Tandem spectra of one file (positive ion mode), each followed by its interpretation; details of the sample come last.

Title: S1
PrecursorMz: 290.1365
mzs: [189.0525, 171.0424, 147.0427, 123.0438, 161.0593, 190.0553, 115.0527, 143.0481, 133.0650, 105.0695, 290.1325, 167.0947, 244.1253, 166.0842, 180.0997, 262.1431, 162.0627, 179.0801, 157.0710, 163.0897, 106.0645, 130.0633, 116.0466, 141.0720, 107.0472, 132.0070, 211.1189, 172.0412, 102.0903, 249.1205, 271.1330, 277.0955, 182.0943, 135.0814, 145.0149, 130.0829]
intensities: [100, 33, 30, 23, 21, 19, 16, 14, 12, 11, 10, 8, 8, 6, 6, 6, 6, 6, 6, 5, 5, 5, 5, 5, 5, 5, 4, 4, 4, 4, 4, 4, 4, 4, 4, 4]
assignment: ["C9H10NaO3+", null, "C9H7O2+", "C7H7O2+", "C10H9O2+", null, null, "C10H7O+", "C9H9O+", "C8H9+", "precursor", null, null, "C7H13NNaO2+", "C8H15NNaO2+", null, null, null, null, null, "C7H8N+", null, "C6H7NNa+", null, "C5H8NaO+", null, null, null, "C5H12NO+", null, null, null, null, null, null, null]
-> Likely formula C14H21NO4 ([M+Na]+, ion C14H21NNaO4+). Another ion of the same compound would help confirm this. tR 236 s.

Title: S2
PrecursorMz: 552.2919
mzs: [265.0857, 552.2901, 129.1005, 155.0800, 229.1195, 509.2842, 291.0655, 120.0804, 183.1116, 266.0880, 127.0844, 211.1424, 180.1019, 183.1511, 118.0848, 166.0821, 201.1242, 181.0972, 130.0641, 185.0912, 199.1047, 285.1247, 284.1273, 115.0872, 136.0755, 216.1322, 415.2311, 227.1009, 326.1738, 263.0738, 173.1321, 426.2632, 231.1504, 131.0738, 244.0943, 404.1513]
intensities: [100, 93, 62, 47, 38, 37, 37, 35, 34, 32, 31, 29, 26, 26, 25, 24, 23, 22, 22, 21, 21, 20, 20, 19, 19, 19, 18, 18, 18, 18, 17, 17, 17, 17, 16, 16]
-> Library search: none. No formula scored well. Mass differences fit HNCO to 509.2842. Small ions: 173.1321 C13H17+, 136.0755 C8H10NO+, 130.0641 C9H8N+, 120.0804 C8H10N+. Possible markers: 136.0755 (tyrosine immonium), 130.0641 (indole methylene), 120.0804 (phenylalanine immonium). tR 248 s.

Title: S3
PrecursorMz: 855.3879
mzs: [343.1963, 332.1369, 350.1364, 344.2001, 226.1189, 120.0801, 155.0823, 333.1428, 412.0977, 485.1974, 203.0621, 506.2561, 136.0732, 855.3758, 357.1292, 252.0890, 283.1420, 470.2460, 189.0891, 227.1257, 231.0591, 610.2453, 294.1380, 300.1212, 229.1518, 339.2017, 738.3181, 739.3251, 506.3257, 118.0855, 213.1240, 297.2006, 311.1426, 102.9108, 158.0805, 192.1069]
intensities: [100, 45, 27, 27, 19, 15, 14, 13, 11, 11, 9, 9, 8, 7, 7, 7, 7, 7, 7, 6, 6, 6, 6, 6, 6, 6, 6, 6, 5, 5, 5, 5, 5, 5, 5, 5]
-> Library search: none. No formula scored well. Small ions: 120.0801 C8H10N+, 118.0855 C5H12NO2+. tR 251 s.

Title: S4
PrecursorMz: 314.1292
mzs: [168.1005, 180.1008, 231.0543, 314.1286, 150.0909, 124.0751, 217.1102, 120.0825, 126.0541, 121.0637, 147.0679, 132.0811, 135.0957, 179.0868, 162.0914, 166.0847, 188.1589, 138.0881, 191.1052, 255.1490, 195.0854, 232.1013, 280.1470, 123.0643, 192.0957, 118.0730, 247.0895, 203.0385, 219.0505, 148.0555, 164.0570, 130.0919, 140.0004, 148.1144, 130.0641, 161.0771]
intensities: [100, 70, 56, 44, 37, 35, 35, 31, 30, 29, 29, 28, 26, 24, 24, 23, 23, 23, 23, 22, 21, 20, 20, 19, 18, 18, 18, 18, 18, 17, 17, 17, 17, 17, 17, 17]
assignment: ["C9H14NO2+", "C10H14NO2+", null, "precursor", "C9H12NO+", "C7H10NO+", null, "C5H11FNO+", "C6H8NO2+", "C8H9O+", null, null, null, "C11H12FO+", null, "C9H12NO2+", null, null, "C12H15O2+", null, null, null, null, null, null, null, null, null, null, "C9H7FN+", "C8H8N2O2+•", null, null, null, "C9H8N+", null]
-> Composition C17H17FN3O2+; not identified further. Another ion of the same compound would help confirm this. tR 252 s.

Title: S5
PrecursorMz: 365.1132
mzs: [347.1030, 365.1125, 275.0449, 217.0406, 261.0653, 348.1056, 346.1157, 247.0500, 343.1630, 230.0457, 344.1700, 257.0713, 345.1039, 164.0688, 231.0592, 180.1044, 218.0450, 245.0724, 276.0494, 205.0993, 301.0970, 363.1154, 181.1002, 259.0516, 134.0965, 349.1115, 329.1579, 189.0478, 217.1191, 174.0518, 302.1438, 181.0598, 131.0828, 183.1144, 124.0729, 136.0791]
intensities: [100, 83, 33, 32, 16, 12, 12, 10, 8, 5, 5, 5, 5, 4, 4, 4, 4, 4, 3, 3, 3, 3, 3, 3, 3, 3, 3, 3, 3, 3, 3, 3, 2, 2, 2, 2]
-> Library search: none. Ranked ion formulas (unconfirmed): C17H18FN2O6+ (77% of fragment height). The first would be C17H17FN2O6 as [M+H]+. Under C17H18FN2O6+: assigned ions: 347.1030 C17H16FN2O5+, 275.0449 C13H8FN2O4+, 257.0713 C14H10FN2O2+, 231.0592 C8H11N2O6+, 230.0457 C9H9FNO5+, 217.0406 C11H6FN2O2+. Mass differences fit H2O to 347.1030. tR 254 s.

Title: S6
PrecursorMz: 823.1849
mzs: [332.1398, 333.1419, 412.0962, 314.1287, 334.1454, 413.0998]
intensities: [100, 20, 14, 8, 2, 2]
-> Best ion formula, uncertain: C34H37F2N6O12S2+. tR 255 s.
Ranked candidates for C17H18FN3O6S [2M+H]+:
- 0.30 sulfociprofloxacin, O=C(O)c1cn(C2CC2)c2cc(N3CCN(S(=O)(=O)O)CC3)c(F)cc2c1=O
- 0.70 something else

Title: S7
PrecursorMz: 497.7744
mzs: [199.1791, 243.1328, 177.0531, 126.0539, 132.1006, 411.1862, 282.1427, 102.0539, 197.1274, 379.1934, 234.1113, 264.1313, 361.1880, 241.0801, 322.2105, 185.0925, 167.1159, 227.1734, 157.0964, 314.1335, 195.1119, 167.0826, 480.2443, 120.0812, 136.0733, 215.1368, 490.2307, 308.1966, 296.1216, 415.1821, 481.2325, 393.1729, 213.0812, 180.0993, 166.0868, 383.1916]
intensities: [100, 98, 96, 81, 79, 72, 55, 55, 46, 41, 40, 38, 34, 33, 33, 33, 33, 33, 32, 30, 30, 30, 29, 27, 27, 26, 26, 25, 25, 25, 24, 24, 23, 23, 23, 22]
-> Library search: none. No formula scored well. Small ions: 120.0812 C8H10N+, 102.0539 C4H8NO2+. Possible markers: 120.0812 (phenylalanine immonium). tR 262 s.

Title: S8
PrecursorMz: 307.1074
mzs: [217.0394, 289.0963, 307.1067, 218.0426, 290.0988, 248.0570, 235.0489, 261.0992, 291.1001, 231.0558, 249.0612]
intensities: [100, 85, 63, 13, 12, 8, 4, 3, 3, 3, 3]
assignment: ["C11H6FN2O2+ (loss of C4H10O2)", "C15H14FN2O3+ (loss of H2O)", "precursor", null, null, null, null, null, null, null, null]
-> Likely formula C15H15FN2O4 ([M+H]+, ion C15H16FN2O4+). tR 265 s.

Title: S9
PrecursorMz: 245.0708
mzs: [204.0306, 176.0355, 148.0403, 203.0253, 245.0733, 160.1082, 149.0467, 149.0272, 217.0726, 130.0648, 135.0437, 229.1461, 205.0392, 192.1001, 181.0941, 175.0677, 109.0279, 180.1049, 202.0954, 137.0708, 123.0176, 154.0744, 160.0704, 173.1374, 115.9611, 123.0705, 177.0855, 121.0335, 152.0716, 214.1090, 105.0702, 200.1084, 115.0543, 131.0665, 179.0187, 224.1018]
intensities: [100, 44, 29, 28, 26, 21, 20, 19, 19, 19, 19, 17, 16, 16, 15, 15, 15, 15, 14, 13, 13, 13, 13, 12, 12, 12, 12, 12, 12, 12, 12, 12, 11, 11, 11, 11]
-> Best ion formula, uncertain: C13H10FN2O2+. Another ion of the same compound would help confirm this. Some main peaks are unassigned, so the spectrum may be mixed. tR 268 s.

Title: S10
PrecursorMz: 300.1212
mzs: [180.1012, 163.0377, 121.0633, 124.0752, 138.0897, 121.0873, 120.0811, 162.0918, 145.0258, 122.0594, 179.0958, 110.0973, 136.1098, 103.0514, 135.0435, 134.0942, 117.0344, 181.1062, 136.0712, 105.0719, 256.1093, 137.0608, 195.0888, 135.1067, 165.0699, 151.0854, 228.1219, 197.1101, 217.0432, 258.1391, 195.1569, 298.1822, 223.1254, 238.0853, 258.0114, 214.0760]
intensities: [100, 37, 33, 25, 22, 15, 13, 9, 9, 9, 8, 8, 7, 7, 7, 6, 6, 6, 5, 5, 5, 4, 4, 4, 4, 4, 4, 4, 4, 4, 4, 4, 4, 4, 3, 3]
assignment: ["C10H14NO2+", "C9H7O3+", null, "C7H10NO+", null, "C8H11N+•", "C8H10N+", null, null, "C7H8NO+", null, null, null, null, "C8H7O2+", null, null, null, null, null, null, null, null, null, "C13H9+", null, null, null, null, null, null, null, null, null, null, null]
-> Likely n-trans-caffeoyltyramine, O=C(C=Cc1ccc(O)c(O)c1)NCCc1ccc(O)cc1 or a close isomer (C17H17NO4, [M+H]+). This scan alone may not settle the call. tR 268 s.
Ranked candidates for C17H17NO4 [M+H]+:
- 0.42 n-trans-caffeoyltyramine, O=C(C=Cc1ccc(O)c(O)c1)NCCc1ccc(O)cc1
- 0.58 something else

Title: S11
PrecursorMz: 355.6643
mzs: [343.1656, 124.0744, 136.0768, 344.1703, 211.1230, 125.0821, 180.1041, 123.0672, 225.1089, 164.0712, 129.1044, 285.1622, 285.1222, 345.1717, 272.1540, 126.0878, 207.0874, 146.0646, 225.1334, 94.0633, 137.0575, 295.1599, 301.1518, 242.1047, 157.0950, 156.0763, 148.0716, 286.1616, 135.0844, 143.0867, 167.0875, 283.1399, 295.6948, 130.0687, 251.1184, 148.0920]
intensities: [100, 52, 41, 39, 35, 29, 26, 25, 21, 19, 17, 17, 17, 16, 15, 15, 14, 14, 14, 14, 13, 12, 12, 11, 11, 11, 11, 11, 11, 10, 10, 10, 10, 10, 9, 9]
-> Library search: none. No formula scored well. tR 273 s.

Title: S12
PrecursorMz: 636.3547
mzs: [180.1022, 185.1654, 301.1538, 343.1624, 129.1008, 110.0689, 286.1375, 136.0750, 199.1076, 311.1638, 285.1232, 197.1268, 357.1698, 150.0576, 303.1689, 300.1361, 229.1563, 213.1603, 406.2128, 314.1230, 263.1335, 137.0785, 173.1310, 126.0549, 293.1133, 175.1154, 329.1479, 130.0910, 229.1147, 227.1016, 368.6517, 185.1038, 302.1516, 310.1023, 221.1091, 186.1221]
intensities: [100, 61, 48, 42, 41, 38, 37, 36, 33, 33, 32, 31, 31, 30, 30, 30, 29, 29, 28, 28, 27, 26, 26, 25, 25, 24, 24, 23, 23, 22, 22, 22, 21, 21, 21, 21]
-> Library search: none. No formula scored well. Small ions: 173.1310 C13H17+, 126.0549 C6H8NO2+. tR 273 s.

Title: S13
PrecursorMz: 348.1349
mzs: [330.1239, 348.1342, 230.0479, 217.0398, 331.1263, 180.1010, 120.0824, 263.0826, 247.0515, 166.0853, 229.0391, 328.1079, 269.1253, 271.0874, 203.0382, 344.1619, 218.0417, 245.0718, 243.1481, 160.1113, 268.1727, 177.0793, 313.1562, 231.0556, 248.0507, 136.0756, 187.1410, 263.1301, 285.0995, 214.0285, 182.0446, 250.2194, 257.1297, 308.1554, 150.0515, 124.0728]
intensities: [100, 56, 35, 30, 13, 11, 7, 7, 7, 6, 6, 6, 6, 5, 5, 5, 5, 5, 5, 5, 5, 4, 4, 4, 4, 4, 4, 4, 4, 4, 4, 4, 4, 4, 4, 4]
assignment: ["C17H17FN3O3+ (loss of H2O)", "precursor", null, null, null, "C10H14NO2+", "C5H11FNO+", "C13H12FN2O3+ (loss of C4H7NO)", "C12H8FN2O3+", "C9H12NO2+", "C12H6FN2O2+", null, null, "C15H12FN2O2+ (loss of C2H7NO2)", null, null, null, "C13H10FN2O2+", "C15H19N2O+", "C11H14N+", null, null, null, null, null, null, null, null, null, null, null, null, null, null, null, null]
-> Best ion formula, uncertain: C17H19FN3O4+. tR 274 s.
Ranked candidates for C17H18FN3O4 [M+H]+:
- 0.29 N-Formylnorfloxacin, CCn1cc(C(=O)O)c(=O)c2cc(F)c(N3CCN(C=O)CC3)cc21
- 0.71 something else

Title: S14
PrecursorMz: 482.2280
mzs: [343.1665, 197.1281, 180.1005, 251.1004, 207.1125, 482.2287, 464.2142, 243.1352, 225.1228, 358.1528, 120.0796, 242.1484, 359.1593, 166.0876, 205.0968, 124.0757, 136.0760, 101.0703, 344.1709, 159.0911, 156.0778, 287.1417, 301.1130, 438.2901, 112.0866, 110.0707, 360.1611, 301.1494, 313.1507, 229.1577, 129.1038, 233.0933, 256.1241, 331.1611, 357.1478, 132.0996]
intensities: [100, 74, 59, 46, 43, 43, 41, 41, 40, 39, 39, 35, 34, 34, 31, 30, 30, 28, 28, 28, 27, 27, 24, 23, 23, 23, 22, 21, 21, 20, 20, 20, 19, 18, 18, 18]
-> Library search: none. No formula scored well. Small ions: 159.0911 C10H11N2+, 136.0760 C8H10NO+, 124.0757 C7H10NO+, 120.0796 C8H10N+, 110.0707 C5H8N3+, 101.0703 C4H9N2O+. Possible markers: 159.0911 (tryptophan immonium), 136.0760 (tyrosine immonium), 120.0796 (phenylalanine immonium). tR 274 s.

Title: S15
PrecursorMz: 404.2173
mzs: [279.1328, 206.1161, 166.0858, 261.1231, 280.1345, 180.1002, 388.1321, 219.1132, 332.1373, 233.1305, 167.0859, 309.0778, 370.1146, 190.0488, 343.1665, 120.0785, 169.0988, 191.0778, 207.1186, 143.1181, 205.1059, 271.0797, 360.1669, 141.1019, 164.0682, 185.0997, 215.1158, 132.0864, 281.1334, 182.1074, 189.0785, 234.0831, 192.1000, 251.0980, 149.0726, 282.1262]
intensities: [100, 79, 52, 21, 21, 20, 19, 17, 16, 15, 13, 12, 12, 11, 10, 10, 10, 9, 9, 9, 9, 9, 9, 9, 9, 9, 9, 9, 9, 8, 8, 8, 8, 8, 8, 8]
assignment: ["C14H19N2O4+", "C12H16NO2+", "C9H12NO2+", "C14H17N2O3+", null, null, null, "C12H15N2O2+", "C17H20N2O5+•", "C18H17+", "C13H11+", null, null, "C10H8NO3+", null, null, null, null, null, "C7H15N2O+", "C9H17O5+", null, null, "C7H13N2O+", null, null, null, null, null, null, null, null, null, null, null, null]
-> Best ion formula, uncertain: C21H30N3O5+. tR 281 s.

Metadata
Listed for the study as a whole: Homo sapiens, Rattus norvegicus
MS platform: maXis
Preparation in this study: Stool extracts, C18 reversed-phase UHPLC, Bruker maXis Impact QTOF, positive polarity LC-MS/MS.
This injection: method: C18 RP-UHPLC, positive mode, Bruker maXis Impact; material: stool
Data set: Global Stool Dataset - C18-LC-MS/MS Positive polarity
Tags: Stool
